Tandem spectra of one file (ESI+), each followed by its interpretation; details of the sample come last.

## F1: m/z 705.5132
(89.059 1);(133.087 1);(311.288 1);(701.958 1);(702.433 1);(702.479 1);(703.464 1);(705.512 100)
Ion formula probably C36H74NaO11+. Another ion of the same compound would help confirm this. Retention time: 458 s.

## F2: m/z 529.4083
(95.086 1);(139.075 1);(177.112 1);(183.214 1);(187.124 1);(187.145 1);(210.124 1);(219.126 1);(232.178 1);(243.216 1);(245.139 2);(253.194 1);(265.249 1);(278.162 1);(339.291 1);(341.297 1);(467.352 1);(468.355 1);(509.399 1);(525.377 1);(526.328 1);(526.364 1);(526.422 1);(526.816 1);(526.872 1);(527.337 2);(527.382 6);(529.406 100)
Ion formula probably C28H58NaO7+. Another ion of the same compound would help confirm this. Retention time: 459 s.

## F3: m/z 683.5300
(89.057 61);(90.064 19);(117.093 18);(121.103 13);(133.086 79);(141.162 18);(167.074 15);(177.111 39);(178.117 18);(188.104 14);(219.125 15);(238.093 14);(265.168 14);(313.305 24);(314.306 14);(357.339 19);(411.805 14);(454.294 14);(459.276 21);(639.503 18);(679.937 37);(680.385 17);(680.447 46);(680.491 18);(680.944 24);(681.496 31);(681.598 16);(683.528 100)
C36H75O11+; most likely C36H74O11 as [M+H]+. No structure assigned. Some main peaks are unassigned, so the spectrum may be mixed. Retention time: 460 s.
